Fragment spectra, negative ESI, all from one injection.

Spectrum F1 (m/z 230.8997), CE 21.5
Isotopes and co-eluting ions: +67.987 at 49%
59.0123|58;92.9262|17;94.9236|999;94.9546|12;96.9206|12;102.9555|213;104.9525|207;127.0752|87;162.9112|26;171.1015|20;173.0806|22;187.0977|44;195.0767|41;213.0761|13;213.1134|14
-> Likely inorganic or metal-containing ion. Observed at 0.9 min.

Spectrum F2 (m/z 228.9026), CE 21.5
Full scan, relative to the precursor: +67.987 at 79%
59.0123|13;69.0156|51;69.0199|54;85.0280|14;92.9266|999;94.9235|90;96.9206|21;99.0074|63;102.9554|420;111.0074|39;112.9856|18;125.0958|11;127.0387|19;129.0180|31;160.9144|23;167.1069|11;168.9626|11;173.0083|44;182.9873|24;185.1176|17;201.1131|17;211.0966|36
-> Likely inorganic or metal-containing ion. Observed at 0.9 min.

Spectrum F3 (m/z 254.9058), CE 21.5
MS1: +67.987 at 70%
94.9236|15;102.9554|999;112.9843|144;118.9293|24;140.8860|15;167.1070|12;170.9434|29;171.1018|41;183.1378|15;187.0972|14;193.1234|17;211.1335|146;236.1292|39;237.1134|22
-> Likely inorganic or metal-containing ion. Observed at 0.9 min.

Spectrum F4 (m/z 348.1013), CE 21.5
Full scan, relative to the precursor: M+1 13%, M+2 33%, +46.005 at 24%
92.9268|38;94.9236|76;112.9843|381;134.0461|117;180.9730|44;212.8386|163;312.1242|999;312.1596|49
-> C18H19ClNO4-; most likely C18H19NO4 as [M+Cl]-. No structure assigned. Observed at 0.9 min.
Peak formulas, by exact mass: m/z 312.1242 C18H18NO4-; m/z 134.0461 C4H8NO4-

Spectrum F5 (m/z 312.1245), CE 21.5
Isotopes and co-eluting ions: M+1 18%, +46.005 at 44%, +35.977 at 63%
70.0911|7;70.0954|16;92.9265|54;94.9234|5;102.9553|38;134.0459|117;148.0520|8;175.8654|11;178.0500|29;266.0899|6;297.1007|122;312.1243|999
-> [M-H]- of C18H19NO4; a weak lead is feruloyltyramine, COc1cc(C=CC(=O)NCCc2ccc(O)cc2)ccc1O or something close to it. A better scan would help confirm this. Observed at 0.9 min.
Chance of each structure for C18H19NO4 [M-H]-: feruloyltyramine, COc1cc(C=CC(=O)NCCc2ccc(O)cc2)ccc1O, p=19%; N-Caffeoyl O-methyltyramine, COc1ccc(CCNC(=O)C=Cc2ccc(O)c(O)c2)cc1, p=14%; COc1ccc(C=CC(=O)NCCc2ccc(O)cc2)cc1O, p=5%; other, p=62%
Peak formulas, by exact mass: m/z 312.1243 C18H18NO4- (precursor); m/z 297.1007 C17H15NO4-•; m/z 178.0500 C9H8NO3-; m/z 134.0459 C4H8NO4-

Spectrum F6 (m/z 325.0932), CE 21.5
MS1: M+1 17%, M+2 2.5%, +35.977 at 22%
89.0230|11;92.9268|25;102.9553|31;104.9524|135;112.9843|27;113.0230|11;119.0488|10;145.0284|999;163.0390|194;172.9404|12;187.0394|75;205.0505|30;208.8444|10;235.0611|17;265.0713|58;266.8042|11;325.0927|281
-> Ion formula C15H17O8-; adduct and structure open. Observed at 0.9 min.

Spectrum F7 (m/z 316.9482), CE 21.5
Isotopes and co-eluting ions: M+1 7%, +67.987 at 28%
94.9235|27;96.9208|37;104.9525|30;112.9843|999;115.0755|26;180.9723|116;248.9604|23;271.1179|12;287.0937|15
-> Likely salt cluster ion: C5HO6F6Na2-. Observed at 0.9 min.

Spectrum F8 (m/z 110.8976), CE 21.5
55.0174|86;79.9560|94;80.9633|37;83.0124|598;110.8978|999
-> Likely inorganic or metal-containing ion. A better scan would help confirm this. Observed at 0.9 min.

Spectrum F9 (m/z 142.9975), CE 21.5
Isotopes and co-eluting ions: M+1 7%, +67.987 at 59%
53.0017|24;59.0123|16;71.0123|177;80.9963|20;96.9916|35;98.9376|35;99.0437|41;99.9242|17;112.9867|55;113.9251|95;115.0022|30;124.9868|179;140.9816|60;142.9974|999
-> Mass differences fit H2O to 124.9868, CO to 115.0022, CH2O to 112.9867, CH2O2 to 96.9916. No formula scored well. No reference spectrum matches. Observed at 0.9 min.

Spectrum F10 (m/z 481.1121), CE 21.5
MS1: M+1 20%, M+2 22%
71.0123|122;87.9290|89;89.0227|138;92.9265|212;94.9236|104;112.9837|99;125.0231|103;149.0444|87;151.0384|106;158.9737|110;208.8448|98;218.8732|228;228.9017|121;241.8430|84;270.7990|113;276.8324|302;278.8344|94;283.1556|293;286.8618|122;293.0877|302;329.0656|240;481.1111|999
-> Best ion formula, uncertain: C19H26ClO12-. A better scan would help confirm this. Observed at 0.9 min.

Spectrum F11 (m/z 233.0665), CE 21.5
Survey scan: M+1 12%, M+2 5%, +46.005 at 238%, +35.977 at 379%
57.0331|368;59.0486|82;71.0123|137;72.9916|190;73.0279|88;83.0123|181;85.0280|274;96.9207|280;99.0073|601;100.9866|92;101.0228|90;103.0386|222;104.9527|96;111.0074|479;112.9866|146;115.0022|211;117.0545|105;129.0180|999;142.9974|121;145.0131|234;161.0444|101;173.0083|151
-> C9H13O7-; most likely C9H14O7 as [M-H]-. No structure assigned. Observed at 0.9 min.

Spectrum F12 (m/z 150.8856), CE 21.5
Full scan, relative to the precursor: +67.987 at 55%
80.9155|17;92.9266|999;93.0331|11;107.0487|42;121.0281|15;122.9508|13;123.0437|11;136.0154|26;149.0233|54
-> Likely inorganic or metal-containing ion. Observed at 0.9 min.

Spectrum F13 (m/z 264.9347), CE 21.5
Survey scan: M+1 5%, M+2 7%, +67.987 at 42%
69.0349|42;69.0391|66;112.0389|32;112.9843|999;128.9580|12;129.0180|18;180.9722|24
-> Likely salt cluster ion: C4H4O8Na2K-. Observed at 0.9 min.

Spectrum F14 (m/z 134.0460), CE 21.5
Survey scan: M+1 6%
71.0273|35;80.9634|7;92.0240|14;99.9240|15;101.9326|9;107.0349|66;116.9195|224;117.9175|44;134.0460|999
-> Best ion formula, uncertain: C4H8NO4-. A better scan would help confirm this. Observed at 0.9 min.

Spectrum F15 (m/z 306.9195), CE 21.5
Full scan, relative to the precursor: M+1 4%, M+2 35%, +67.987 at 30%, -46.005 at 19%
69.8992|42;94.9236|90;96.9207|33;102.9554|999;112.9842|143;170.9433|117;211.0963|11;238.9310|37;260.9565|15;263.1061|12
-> Likely inorganic or metal-containing ion. Observed at 0.9 min.

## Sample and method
Sample origin: Solanum lycopersicum
Mass spectrometer: Thermo Q Exactive Plus Orbitrap
Preparation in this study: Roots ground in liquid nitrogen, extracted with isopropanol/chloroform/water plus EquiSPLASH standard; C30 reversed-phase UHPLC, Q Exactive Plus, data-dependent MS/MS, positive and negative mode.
Sample metadata: material: roots; strain: Moneymaker; extract: isopropanol/chloroform/methanol lipid extraction; treatment: control (no waterlogging); method: C30 reversed phase, negative mode
Data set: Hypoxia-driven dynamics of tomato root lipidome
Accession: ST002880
